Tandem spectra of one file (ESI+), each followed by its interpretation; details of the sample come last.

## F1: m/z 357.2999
81.0700  57 [C6H9+]; 83.0857  33 [C6H11+]; 93.0700  23 [C7H9+]; 95.0856  72 [C7H11+]; 97.0649  16 [C6H9O+]; 97.1012  28 [C7H13+]; 107.0857  28 [C8H11+]; 109.1012  42 [C8H13+]
111.0441  38 [C6H7O2+]; 121.1012  71; 123.1168  18 [C9H15+]; 133.1012  14 [C10H13+]; 135.1169  50 [C10H15+]; 149.1325  22 [C11H17+]; 237.2215  36 [C16H29O+]; 247.2421  39 [C18H31+]
265.2165  34; 265.2527  48 [C18H33O+]; 275.2010  24; 293.2112  84; 311.2218  100; 339.2895  54 [C21H39O3+]
Interpretation: The ion is C21H41O4+. It comes off at 10.7 min.

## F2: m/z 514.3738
79.0546  8 [C6H7+]; 81.0701  28 [C6H9+]; 83.0858  14 [C6H11+]; 93.0700  13 [C7H9+]; 95.0857  31 [C7H11+]; 97.1013  33 [C7H13+]; 107.0857  16 [C8H11+]; 109.1013  21 [C8H13+]
119.0856  9 [C9H11+]; 121.1015  12; 125.0964  44 [C8H13O+]; 133.1013  12 [C10H13+]; 135.0805  7 [C9H11O+]; 135.1170  11 [C10H15+]; 171.1021  19 [C9H15O3+]; 189.1122  40 [C9H17O4+]
217.1953  10 [C16H25+]; 227.1281  100 [C12H19O4+]; 235.2067  11 [C16H27O+]; 245.1387  74 [C12H21O5+]; 309.2428  37 [C19H33O3+]; 479.3373  84 [C28H47O6+]
Interpretation: Tentative composition C28H52NO7+. It comes off at 10.8 min.

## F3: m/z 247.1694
85.1014  10 [C6H13+]; 89.0598  16; 95.0859  6 [C7H11+]; 103.0392  11; 105.0699  5 [C8H9+]; 107.0703  11; 107.0854  7 [C8H11+]; 117.0549  21
119.0853  7 [C9H11+]; 124.0871  76; 131.0856  7 [C10H11+]; 133.1013  6 [C10H13+]; 145.1015  29 [C11H13+]; 159.1168  20 [C12H15+]; 163.1118  8 [C11H15O+]; 187.1484  7 [C14H19+]
191.1064  12 [C12H15O2+]; 201.1641  31 [C15H21+]; 205.1224  11 [C13H17O2+]; 219.1745  11 [C15H23O+]; 229.1585  7 [C16H21O+]; 247.1695  100 [C16H23O2+ precursor]
Interpretation: The ion is C16H23O2+. It comes off at 9.9 min.

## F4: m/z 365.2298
81.0704  9 [C6H9+]; 83.0861  5 [C6H11+]; 85.1016  6 [C6H13+]; 93.0703  8 [C7H9+]; 95.0858  18 [C7H11+]; 97.1018  6 [C7H13+]; 105.0704  5 [C8H9+]; 107.0862  10 [C8H11+]
109.1016  9 [C8H13+]; 119.0864  7 [C9H11+]; 121.1012  14; 123.1174  7 [C9H15+]; 133.1019  7 [C10H13+]; 135.1172  6 [C10H15+]; 147.1178  6 [C11H15+]; 149.0965  6 [C10H13O+]
214.1891  5; 277.2158  14 [C18H29O2+]; 309.2437  8; 319.2640  7; 333.2809  5; 365.2310  100 [C19H34NaO5+ precursor]
Interpretation: Tentative composition C19H34NaO5+. This ion alone may not settle the call. It comes off at 10.4 min.

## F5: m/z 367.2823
81.0702  5 [C6H9+]; 93.0696  4 [C7H9+]; 95.0857  13 [C7H11+]; 97.1009  4 [C7H13+]; 107.0857  7 [C8H11+]; 109.1013  14 [C8H13+]; 111.1176  4 [C8H15+]; 113.0964  4 [C7H13O+]
119.0857  5 [C9H11+]; 121.1012  7; 123.1177  8 [C9H15+]; 124.0757  5; 133.1009  6 [C10H13+]; 135.1168  7 [C10H15+]; 151.1491  5 [C11H19+]; 163.1483  5 [C12H19+]
234.9945  4; 317.2475  8; 331.2253  5; 335.2587  5; 339.3325  5; 367.2824  100 [C20H40NaO4+ precursor]
Interpretation: Ion C20H40NaO4+, likely [M+Na]+ of C20H40O4; structure open. This ion alone may not settle the call. It comes off at 10.9 min.

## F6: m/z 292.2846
85.1014  27 [C6H13+]; 89.0599  73; 107.0703  100 [C4H11O3+]; 121.1007  8; 275.1638  12; 275.2596  20
Interpretation: Tentatively 2-(2-dodecoxyethoxy)ethanol, CCCCCCCCCCCCOCCOCCO or a related isomer (C16H34O3, [M+NH4]+). Likely class: Organooxygen compounds. It comes off at 10.7 min.
Chance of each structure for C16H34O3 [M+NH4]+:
  2-(2-dodecoxyethoxy)ethanol, CCCCCCCCCCCCOCCOCCO, p=0.54
  2-[2-(10-methylundecoxy)ethoxy]ethanol, CC(C)CCCCCCCCCOCCOCCO, p=0.04
  2-[2-(9-methylundecoxy)ethoxy]ethanol, CCC(C)CCCCCCCCOCCOCCO, p=0.03
  none of these, p=0.39

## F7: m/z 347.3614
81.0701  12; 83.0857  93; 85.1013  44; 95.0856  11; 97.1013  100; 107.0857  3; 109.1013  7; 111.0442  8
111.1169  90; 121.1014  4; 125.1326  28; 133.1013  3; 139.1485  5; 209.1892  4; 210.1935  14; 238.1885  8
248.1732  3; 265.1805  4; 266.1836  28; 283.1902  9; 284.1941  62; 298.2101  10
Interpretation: Small ions: 125.1326 C9H17+, 111.1169 C8H15+, 111.0442 C6H7O2+, 109.1013 C8H13+, 97.1013 C7H13+, 95.0856 C7H11+, 85.1013 C6H13+, 83.0857 C6H11+, 81.0701 C6H9+. No formula scored well. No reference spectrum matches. It comes off at 10.1 min.

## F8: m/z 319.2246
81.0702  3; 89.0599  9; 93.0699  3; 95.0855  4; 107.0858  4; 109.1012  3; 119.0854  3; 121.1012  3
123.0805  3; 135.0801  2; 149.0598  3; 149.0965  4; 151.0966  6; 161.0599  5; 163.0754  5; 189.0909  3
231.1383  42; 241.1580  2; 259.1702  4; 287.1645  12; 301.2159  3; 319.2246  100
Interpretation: Tentative composition C18H32NaO3+. This ion alone may not settle the call. It comes off at 10.2 min.

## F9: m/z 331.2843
81.0701  60 [C6H9+]; 83.0857  57 [C6H11+]; 85.1013  39 [C6H13+]; 93.0700  13 [C7H9+]; 95.0856  89 [C7H11+]; 97.1013  37 [C7H13+]; 107.0855  11 [C8H11+]; 109.1013  47 [C8H13+]
111.1169  15 [C8H15+]; 115.0390  33 [C5H7O3+]; 121.1015  15; 123.1168  25 [C9H15+]; 137.1331  11 [C10H17+]; 149.0599  21; 149.1327  22 [C11H17+]; 167.1431  17 [C11H19O+]
239.2377  16 [C16H31O+]; 245.1756  15 [C13H25O4+]; 264.2037  15; 271.1694  66; 282.2145  14; 313.2738  100 [C19H37O3+]
Interpretation: Likely the lipid MG 16:0 (C19H38O4, [M+H]+). It comes off at 10.0 min.

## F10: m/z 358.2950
81.0701  20 [C6H9+]; 83.0857  24 [C6H11+]; 85.0650  13 [C5H9O+]; 95.0856  39 [C7H11+]; 97.1012  36 [C7H13+]; 109.1013  31 [C8H13+]; 121.1014  22; 123.1170  18 [C9H15+]
137.0963  17 [C9H13O+]; 147.1167  13 [C11H15+]; 155.1066  36 [C9H15O2+]; 161.1329  16 [C12H17+]; 179.1428  16 [C12H19O+]; 245.2263  17 [C18H29+]; 263.2371  53 [C18H31O+]; 273.2217  16 [C19H29O+]
281.2479  41 [C18H33O2+]; 291.2322  81 [C19H31O2+]; 309.2426  100 [C19H33O3+]; 317.2064  39; 323.2585  21 [C20H35O3+]; 327.2535  46 [C19H35O4+]
Interpretation: A weak lead: FA 19:2;O2 methyl ester, C20H36O4, [M+NH4]+. It comes off at 10.5 min.

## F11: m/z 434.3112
81.0701  9 [C6H9+]; 95.0856  10 [C7H11+]; 97.1011  6 [C7H13+]; 107.0855  5 [C8H11+]; 109.1013  7 [C8H13+]; 121.1009  8; 129.0183  33 [C5H5O4+]; 139.0028  8
139.1118  8 [C9H15O+]; 157.0133  21 [C6H5O5+]; 157.1225  100 [C9H17O2+]; 171.1380  33 [C10H19O2+]; 185.0807  21 [C9H13O4+]; 213.0761  5 [C10H13O5+]; 217.0347  7; 229.1434  20 [C12H21O4+]
243.1592  88 [C13H23O4+]; 259.1541  11 [C13H23O5+]; 273.0973  5; 273.1700  10 [C14H25O5+]; 279.2314  5; 339.2887  7 [C21H39O3+]
Interpretation: Ion C22H44NO7+, likely [M+NH4]+ of C22H40O7; structure open. It comes off at 10.6 min.

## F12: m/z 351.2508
79.0544  8 [C6H7+]; 81.0701  31 [C6H9+]; 93.0699  9 [C7H9+]; 95.0858  17 [C7H11+]; 105.0701  8 [C8H9+]; 107.0858  10 [C8H11+]; 109.0648  30 [C7H9O+]; 109.1014  10 [C8H13+]
119.0857  7 [C9H11+]; 121.1013  11; 123.0809  10 [C8H11O+]; 133.1013  10 [C10H13+]; 135.1169  10 [C10H15+]; 139.0156  9; 139.0754  6 [C8H11O2+]; 151.0754  9 [C9H11O2+]
163.0757  17; 177.0910  15; 259.1694  21; 287.1645  49; 319.1909  57; 351.2511  100 [C19H36NaO4+ precursor]
Interpretation: Tentative composition C19H36NaO4+. It comes off at 10.2 min.

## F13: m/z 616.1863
95.0859  4 [C7H11+]; 97.1014  3; 99.0808  5 [C6H11O+]; 109.1015  4 [C8H13+]; 251.0470  100 [C12H12O4P+]; 263.0478  12 [C13H12O4P+]; 291.0783  82 [C15H16O4P+]; 349.1208  9 [C18H22O5P+]
598.4488  4
Interpretation: Tentatively CC(COP(=O)(Oc1ccccc1)Oc1ccccc1)OC(C)COP(=O)(Oc1ccccc1)Oc1ccccc1 or a related isomer (C30H32O9P2, [M+NH4]+). It comes off at 10.3 min.
Chance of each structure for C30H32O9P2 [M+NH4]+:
  CC(COP(=O)(Oc1ccccc1)Oc1ccccc1)OC(C)COP(=O)(Oc1ccccc1)Oc1ccccc1, p=0.11
  O=P(OCCCOCCCOP(=O)(Oc1ccccc1)Oc1ccccc1)(Oc1ccccc1)Oc1ccccc1 (in silico), p=0.08
  CC(COCC(C)OP(=O)(Oc1ccccc1)Oc1ccccc1)OP(=O)(Oc1ccccc1)Oc1ccccc1 (in silico), p=0.07
  none of these, p=0.74

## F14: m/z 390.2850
83.0856  46 [C6H11+]; 95.0857  31 [C7H11+]; 97.0650  27 [C6H9O+]; 97.1012  27 [C7H13+]; 107.0856  29 [C8H11+]; 111.0805  94 [C7H11O+]; 111.1168  39 [C8H15+]; 121.1013  35
125.0598  51 [C7H9O2+]; 125.0961  43 [C8H13O+]; 129.0910  76 [C7H13O2+]; 135.1169  37 [C10H15+]; 143.0703  100 [C7H11O3+]; 149.1325  33 [C11H17+]; 157.0862  63 [C8H13O3+]; 175.0966  74 [C8H15O4+]
189.1123  78 [C9H17O4+]; 203.1273  36 [C10H19O4+]; 217.1434  29 [C11H21O4+]; 245.1748  43 [C13H25O4+]; 291.2315  55 [C19H31O2+]; 323.2583  42
Interpretation: Ion C20H40NO6+, likely [M+NH4]+ of C20H36O6; structure open. It comes off at 10.5 min.

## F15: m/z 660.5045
81.0702  13 [C6H9+]; 83.0859  6 [C6H11+]; 85.0286  8 [C4H5O2+]; 95.0857  16 [C7H11+]; 97.1010  5 [C7H13+]; 109.1013  11 [C8H13+]; 113.0235  6 [C5H5O3+]; 141.0184  11 [C6H5O4+]
158.0451  7 [C6H8NO4+]; 236.0771  5 [C8H14NO7+]; 240.2686  9 [C16H34N+]; 254.2842  12 [C17H36N+]; 266.2844  23 [C18H36N+]; 284.2951  100 [C18H38NO+]; 326.3065  8 [C20H40NO2+]; 367.3078  10
424.3068  5; 442.3155  8 [C24H44NO6+]; 460.3268  49 [C24H46NO7+]; 466.4624  7 [C30H60NO2+]; 484.4729  10 [C30H62NO3+]; 660.5063  26 [C36H70NO9+ precursor]
Interpretation: Ion C36H70NO9+, likely [M+H]+ of C36H69NO9; structure open. It comes off at 10.2 min.

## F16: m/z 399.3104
79.0544  12 [C6H7+]; 81.0701  53 [C6H9+]; 83.0857  34 [C6H11+]; 93.0701  17 [C7H9+]; 95.0856  68 [C7H11+]; 97.1012  31 [C7H13+]; 107.0856  22 [C8H11+]; 109.1013  50 [C8H13+]
111.1169  15 [C8H15+]; 117.0547  54 [C5H9O3+]; 121.1012  44; 123.1170  19 [C9H15+]; 135.1169  34 [C10H15+]; 149.1325  17 [C11H17+]; 163.1479  10 [C12H19+]; 215.0469  13
247.2420  27 [C18H31+]; 265.2528  54 [C18H33O+]; 331.2645  9 [C22H35O2+]; 339.2897  100 [C21H39O3+]; 381.3007  19 [C23H41O4+]; 399.3100  16 [C23H43O5+ precursor]
Interpretation: Tentative composition C23H43O5+. It comes off at 10.7 min.

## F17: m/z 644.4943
87.0443  7 [C4H7O2+]; 89.0598  100 [C4H9O2+]; 95.0856  3; 131.0703  3; 133.0860  69 [C6H13O3+]; 145.1004  3; 177.1121  16 [C8H17O4+]; 318.0611  3
459.2805  18 [C20H43O11+]
Interpretation: Ion C32H70NO11+, likely [M+NH4]+ of C32H66O11; structure open. Likely class: Organooxygen compounds. It comes off at 10.3 min.
Chance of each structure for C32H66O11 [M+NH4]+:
  CCCCCCCCCCCCOCCOCCOCCOCCOCCOCCOCCOCCOCCOCCO, p=0.31
  CC(C)CC(C)CC(CC(C)C)OCCOCCOCCOCCOCCOCCOCCOCCOCCOCCO, p=0.06
  CCCCCCCCCCC(C)OCCOCCOCCOCCOCCOCCOCCOCCOCCOCCO (in silico), p=0.04
  none of these, p=0.59

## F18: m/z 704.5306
81.0702  11 [C6H9+]; 83.0857  6 [C6H11+]; 85.0285  7 [C4H5O2+]; 95.0856  15 [C7H11+]; 97.0285  5 [C5H5O2+]; 97.1012  9 [C7H13+]; 109.1013  8 [C8H13+]; 113.0233  5 [C5H5O3+]
141.0183  10 [C6H5O4+]; 158.0447  7 [C6H8NO4+]; 236.0764  6 [C8H14NO7+]; 240.2688  8 [C16H34N+]; 254.2845  12 [C17H36N+]; 266.2845  23 [C18H36N+]; 284.2950  100 [C18H38NO+]; 326.3063  9 [C20H40NO2+]
367.3085  8; 442.3173  7 [C24H44NO6+]; 460.3273  46 [C24H46NO7+]; 510.4877  9 [C32H64NO3+]; 528.4975  5 [C32H66NO4+]; 704.5327  9 [C38H74NO10+ precursor]
Interpretation: Tentatively Alpha-Galactouronosylceramide II, CCCCCCCCCCCCCCCC(O)C(COC1OC(C(=O)O)C(O)C(O)C1O)NC(=O)C(O)CCCCCCCCCCCC or a related isomer (C38H73NO10, [M+H]+). It comes off at 10.3 min.
Chance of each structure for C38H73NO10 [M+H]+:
  Alpha-Galactouronosylceramide II, CCCCCCCCCCCCCCCC(O)C(COC1OC(C(=O)O)C(O)C(O)C1O)NC(=O)C(O)CCCCCCCCCCCC, p=0.56
  none of these, p=0.44

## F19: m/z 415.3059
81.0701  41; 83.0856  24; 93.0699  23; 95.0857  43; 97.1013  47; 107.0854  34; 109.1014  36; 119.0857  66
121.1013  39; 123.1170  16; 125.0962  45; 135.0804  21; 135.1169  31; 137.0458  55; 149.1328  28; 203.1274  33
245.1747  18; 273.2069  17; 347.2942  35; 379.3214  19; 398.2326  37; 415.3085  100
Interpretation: Small ions: 149.1328 C11H17+, 137.0458 C5H5N4O+, 135.1169 C10H15+, 135.0804 C9H11O+, 125.0962 C8H13O+, 123.1170 C9H15+, 119.0857 C9H11+, 109.1014 C8H13+, 107.0854 C8H11+, 97.1013 C7H13+, 95.0857 C7H11+, 93.0699 C7H9+, 83.0856 C6H11+, 81.0701 C6H9+. No formula scored well. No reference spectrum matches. It comes off at 10.6 min.

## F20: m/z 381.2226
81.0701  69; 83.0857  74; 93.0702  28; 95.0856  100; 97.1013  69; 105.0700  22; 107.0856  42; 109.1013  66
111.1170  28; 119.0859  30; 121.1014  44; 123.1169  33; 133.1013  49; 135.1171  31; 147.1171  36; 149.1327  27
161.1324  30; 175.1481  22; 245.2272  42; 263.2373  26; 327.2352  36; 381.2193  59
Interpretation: Small ions: 161.1324 C12H17+, 149.1327 C11H17+, 147.1171 C11H15+, 135.1171 C10H15+, 133.1013 C10H13+, 123.1169 C9H15+, 119.0859 C9H11+, 111.1170 C8H15+, 109.1013 C8H13+, 107.0856 C8H11+, 105.0700 C8H9+, 97.1013 C7H13+, 95.0856 C7H11+, 93.0702 C7H9+, 83.0857 C6H11+, 81.0701 C6H9+. Ranked ion formulas (unconfirmed): C19H38ClO3S+ (100% of fragment height). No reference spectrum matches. It comes off at 10.1 min.

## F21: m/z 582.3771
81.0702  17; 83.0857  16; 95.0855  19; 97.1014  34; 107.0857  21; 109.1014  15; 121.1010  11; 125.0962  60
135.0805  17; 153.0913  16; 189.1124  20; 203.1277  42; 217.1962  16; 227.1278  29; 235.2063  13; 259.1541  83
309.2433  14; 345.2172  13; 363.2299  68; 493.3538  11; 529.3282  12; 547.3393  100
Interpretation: Losses from the precursor: H2O + NH3 to 547.3393. Ranked ion formulas (unconfirmed): C28H57NO9P+ (97% of fragment height). Top candidate: [M+H]+ of C28H56NO9P. Under C28H57NO9P+: fragments: 547.3393 C28H52O8P+, 529.3282 C28H50O7P+, 363.2299 C18H36O5P+, 309.2433 C19H33O3+, 259.1541 C13H23O5+, 235.2063 C16H27O+, 227.1278 C12H19O4+, 217.1962 C16H25+, 203.1277 C10H19O4+, 189.1124 C9H17O4+, 153.0913 C9H13O2+, 135.0805 C9H11O+, 125.0962 C8H13O+, 109.1014 C8H13+, 107.0857 C8H11+, 97.1014 C7H13+, 95.0855 C7H11+, 83.0857 C6H11+, 81.0702 C6H9+. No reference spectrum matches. It comes off at 10.7 min.

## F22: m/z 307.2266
79.0530  12; 93.0685  14; 95.0841  11; 97.0997  17; 105.0684  15; 107.0476  18; 107.0840  26; 109.0997  11
119.0840  17; 121.0996  11; 125.0945  26; 131.0856  10 [C10H11+]; 133.1012  18 [C10H13+]; 135.0804  12 [C9H11O+]; 147.1169  17 [C11H15+]; 149.0962  35 [C10H13O+]
159.1169  13 [C12H15+]; 177.1275  11 [C12H17O+]; 203.1277  21; 257.1902  13 [C18H25O+]; 275.2007  100 [C18H27O2+]; 307.2275  17 [C19H31O3+ precursor]
Interpretation: Tentative composition C19H31O3+. This scan alone may not settle the call. It comes off at 10.6 min.

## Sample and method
Source given for the study: environmental samples
Study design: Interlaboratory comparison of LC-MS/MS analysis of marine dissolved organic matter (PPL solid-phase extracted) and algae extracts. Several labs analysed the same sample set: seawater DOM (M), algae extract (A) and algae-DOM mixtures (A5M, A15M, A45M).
Method: laboratory 1
Material: algae extract 45% in marine DOM
Extract: PPL solid-phase extraction
Title: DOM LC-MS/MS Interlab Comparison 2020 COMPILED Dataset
